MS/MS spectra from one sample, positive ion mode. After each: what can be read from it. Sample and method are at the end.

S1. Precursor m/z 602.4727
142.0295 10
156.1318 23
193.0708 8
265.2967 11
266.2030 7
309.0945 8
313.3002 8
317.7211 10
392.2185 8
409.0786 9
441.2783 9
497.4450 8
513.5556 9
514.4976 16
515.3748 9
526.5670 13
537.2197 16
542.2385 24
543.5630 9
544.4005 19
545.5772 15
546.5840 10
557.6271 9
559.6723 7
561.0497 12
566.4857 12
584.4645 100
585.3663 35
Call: Neutral losses: H2O to 584.4645. Ion formula probably C37H64NO5+. Retention 86.4 min.

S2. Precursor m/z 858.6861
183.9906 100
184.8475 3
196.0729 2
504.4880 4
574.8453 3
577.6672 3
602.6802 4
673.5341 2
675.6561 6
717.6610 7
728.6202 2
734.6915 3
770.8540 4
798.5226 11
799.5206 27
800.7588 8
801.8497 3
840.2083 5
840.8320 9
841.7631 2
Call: Ion formula probably C49H97NO8P+. Retention 85.0 min.

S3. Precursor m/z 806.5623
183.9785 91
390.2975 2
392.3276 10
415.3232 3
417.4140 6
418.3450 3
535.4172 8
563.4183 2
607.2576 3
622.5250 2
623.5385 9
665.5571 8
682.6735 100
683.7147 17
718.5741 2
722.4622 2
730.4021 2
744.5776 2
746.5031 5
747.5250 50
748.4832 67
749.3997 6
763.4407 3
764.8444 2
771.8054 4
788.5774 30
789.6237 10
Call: Ion formula probably C46H81NO8P+. Likely class: Glycerophospholipids. Retention 80.8 min.

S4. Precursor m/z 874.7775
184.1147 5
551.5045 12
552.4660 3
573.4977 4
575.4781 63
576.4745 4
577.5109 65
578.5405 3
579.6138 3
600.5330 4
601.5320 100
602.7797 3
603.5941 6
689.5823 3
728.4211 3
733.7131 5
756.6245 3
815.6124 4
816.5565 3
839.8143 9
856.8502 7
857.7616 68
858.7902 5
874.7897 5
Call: Ion formula probably C55H104NO6+. Retention 82.2 min.

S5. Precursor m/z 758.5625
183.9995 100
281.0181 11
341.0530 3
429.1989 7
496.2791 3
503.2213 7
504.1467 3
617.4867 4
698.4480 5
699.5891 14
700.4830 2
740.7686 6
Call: Tentatively the lipid PC 34:2 (C42H80NO8P, [M+H]+). Retention 82.1 min.

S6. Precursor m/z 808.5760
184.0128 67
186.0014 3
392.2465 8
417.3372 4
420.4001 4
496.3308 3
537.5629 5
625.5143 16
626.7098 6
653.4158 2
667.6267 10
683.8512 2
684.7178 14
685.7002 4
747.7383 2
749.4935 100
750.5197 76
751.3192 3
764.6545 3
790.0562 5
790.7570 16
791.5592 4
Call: Ion formula probably C44H84NNaO8P+. Retention 80.9 min.

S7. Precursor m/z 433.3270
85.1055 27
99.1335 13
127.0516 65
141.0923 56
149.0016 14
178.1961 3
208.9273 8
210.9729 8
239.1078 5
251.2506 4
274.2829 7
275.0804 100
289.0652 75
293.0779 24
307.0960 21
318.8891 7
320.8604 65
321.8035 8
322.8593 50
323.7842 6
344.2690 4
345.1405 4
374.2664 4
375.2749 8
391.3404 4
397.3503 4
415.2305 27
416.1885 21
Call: Ion formula probably C27H45O4+. Much of the strong signal is not assigned to this ion. Retention 80.4 min.

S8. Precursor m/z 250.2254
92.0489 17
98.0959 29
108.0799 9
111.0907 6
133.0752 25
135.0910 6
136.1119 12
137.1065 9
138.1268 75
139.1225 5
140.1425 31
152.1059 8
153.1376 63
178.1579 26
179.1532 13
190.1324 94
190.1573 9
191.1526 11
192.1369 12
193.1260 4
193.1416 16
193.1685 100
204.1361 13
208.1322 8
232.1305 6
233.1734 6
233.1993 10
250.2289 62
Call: Neutral losses: C3H9N to 191.1526. Fragments with one fitting formula: 153.1376 C9H17N2+, 140.1425 C9H18N+, 138.1268 C9H16N+, 98.0959 C6H12N+, 92.0489 C6H6N+. Formula: undetermined. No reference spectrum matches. Retention 83.1 min.

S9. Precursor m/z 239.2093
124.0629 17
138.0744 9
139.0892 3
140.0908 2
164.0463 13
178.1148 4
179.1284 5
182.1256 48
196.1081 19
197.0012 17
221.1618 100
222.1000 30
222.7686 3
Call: The ion is C14H27N2O+. A better scan would help confirm this. Much of the strong signal is not assigned to this ion. Retention 84.3 min.

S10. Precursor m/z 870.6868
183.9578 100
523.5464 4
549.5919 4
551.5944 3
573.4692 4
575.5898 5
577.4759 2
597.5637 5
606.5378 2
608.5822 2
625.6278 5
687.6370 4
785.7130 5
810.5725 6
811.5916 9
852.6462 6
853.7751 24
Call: Ion formula probably C50H97NO8P+. Much of the strong signal is not assigned to this ion. Retention 86.9 min.

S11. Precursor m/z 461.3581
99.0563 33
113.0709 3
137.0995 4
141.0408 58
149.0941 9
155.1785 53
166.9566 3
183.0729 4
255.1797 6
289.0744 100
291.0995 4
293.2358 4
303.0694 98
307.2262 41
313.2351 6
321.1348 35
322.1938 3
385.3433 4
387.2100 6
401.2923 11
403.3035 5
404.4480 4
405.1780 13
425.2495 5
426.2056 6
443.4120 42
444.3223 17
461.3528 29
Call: The ion is C29H49O4+. A better scan would help confirm this. Much of the strong signal is not assigned to this ion. Retention 83.0 min.

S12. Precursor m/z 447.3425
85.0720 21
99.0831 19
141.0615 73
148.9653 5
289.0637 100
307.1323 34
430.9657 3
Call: Ion formula probably C28H47O4+. Much of the strong signal is not assigned to this ion. Retention 83.0 min.

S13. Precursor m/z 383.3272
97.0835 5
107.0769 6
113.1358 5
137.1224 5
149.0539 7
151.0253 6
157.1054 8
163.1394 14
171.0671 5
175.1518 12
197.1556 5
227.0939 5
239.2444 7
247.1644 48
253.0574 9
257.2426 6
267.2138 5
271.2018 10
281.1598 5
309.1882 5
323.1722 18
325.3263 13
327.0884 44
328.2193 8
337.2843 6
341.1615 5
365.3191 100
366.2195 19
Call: Ion C27H43O+, likely [M+H]+ of C27H42O; structure open. Much of the strong signal is not assigned to this ion. Retention 80.8 min.

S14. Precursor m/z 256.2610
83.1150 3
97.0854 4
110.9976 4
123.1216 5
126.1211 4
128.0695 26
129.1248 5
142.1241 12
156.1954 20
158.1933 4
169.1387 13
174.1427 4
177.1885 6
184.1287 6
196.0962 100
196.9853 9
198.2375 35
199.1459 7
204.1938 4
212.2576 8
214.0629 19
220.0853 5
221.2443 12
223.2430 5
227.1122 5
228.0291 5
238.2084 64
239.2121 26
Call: Ion formula probably C16H34NO+. Much of the strong signal is not assigned to this ion. Retention 87.7 min.

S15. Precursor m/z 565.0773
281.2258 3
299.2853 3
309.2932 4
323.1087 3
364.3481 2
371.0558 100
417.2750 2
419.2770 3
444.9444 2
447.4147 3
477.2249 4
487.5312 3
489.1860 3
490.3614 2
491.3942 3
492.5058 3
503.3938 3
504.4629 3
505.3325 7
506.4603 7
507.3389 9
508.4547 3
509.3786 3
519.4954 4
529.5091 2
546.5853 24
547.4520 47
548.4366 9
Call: Ion formula probably C16H27N2O16P2+. Retention 80.2 min.

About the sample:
Sample origin: Mus musculus
Sample metadata: method: LC-MS/MS lipidomics, HSS T3 column, Velos Orbitrap, positive mode; material: lung; strain: C57BL/6J
Dataset: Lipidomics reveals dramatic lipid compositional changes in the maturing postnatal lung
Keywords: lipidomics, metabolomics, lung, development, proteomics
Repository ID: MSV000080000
